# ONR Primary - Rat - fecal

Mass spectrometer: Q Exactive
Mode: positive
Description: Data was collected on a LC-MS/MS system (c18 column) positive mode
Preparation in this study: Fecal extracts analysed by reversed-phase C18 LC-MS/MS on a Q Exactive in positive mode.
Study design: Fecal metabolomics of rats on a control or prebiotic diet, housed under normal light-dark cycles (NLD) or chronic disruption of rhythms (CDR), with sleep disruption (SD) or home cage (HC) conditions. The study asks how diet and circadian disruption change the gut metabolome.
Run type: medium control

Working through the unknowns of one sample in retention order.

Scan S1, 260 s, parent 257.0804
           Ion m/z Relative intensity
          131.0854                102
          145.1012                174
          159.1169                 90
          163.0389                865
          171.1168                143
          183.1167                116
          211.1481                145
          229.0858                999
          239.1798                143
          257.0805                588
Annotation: Best ion formula, uncertain: C15H13O4+.

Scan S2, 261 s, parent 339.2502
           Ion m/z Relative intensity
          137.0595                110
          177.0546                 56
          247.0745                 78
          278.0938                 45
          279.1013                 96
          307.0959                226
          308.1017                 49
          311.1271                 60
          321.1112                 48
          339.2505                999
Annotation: No annotation.

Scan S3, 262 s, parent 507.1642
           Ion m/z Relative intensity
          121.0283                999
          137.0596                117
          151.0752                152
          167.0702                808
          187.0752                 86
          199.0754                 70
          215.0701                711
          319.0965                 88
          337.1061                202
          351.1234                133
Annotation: Ion C28H27O9+, likely [M+H]+ of C28H26O9; structure open. Class: 2-arylbenzofuran flavonoids.
Structure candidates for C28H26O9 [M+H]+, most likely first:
- COc1cc(C2Oc3c(OC)cc(C=CC=O)cc3C2COC(=O)c2ccc(O)cc2)cc(OC)c1O (in silico) 19%
- something else 81%

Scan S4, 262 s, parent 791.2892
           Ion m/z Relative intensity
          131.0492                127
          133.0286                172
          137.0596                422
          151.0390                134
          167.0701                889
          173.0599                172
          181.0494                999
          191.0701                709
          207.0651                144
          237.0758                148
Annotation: Best ion formula, uncertain: C42H47O15+.

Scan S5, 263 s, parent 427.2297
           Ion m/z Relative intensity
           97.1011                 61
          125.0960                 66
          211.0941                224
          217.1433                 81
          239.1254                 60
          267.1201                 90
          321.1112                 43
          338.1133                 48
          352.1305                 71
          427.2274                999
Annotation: Ranked ion formulas (unconfirmed): C20H36NaO8+ (63% of fragment height). Small ions: 125.0960 C8H13O+, 97.1011 C7H13+.

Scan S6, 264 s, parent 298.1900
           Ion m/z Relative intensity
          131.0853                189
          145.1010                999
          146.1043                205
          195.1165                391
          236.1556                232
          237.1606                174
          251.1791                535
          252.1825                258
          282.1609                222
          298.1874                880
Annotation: Small ions: 145.1010 C11H13+, 131.0853 C10H11+.

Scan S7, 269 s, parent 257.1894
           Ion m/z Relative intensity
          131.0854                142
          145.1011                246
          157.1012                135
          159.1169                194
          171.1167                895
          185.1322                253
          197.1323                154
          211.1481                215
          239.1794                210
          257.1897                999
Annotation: The ion is C18H25O+. A better scan would help confirm this.

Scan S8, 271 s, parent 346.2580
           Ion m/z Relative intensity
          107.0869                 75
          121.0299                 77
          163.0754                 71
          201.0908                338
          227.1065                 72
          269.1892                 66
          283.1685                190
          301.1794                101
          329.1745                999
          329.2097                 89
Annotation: Best ion formula, uncertain: C18H36NO5+. The call may need more than this one scan. Much of the strong signal is not assigned to this ion.

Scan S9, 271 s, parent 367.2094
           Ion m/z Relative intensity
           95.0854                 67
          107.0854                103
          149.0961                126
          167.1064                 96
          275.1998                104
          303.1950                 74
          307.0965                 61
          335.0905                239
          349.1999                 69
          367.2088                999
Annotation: Neutral losses: H2O to 349.1999, CH2O2 + H2O to 303.1950. Small ions: 149.0961 C10H13O+, 107.0854 C8H11+, 95.0854 C7H11+.

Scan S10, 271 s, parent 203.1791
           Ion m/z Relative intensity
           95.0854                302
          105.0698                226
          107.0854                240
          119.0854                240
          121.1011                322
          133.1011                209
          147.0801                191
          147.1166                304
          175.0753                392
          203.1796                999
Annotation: The ion is C15H23+.

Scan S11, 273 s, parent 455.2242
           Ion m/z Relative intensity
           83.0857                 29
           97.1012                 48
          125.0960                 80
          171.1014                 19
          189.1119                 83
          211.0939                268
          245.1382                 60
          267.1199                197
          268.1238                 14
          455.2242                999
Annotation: Best ion formula, uncertain: C21H36NaO9+.

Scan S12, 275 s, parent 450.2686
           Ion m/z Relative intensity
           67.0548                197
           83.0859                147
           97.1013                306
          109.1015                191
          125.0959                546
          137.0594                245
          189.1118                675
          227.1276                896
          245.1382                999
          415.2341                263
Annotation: Best ion formula, uncertain: C21H40NO9+.

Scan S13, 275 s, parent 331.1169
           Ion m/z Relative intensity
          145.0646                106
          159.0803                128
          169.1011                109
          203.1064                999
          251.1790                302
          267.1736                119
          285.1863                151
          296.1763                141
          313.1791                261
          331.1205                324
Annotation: Best ion formula, uncertain: C18H19O6+.

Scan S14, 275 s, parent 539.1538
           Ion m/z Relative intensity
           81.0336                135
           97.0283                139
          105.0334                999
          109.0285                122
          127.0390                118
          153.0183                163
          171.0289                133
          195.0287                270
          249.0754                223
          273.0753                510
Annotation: Likely O=C(OCC1OC(Oc2cc(O)c3c(c2)OC(c2ccc(O)cc2)CC3=O)C(O)C(O)C1O)c1ccccc1 or a close isomer (C28H26O11, [M+H]+).
Structure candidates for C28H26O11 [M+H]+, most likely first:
- O=C(OCC1OC(Oc2cc(O)c3c(c2)OC(c2ccc(O)cc2)CC3=O)C(O)C(O)C1O)c1ccccc1 72%
- something else 28%

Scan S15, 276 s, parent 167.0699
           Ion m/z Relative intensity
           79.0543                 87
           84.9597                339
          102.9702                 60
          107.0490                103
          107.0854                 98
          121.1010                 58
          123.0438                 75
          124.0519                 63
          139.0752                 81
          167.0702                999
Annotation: The ion is C9H11O3+.
Structure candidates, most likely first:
- COc1cc(CO)cc(OC)c1O as [M+H-H2O]+ 6%
- 2,4-Dimethoxybenzaldehyde, COc1ccc(C=O)c(OC)c1 as [M+H]+ 4%
- something else 90%
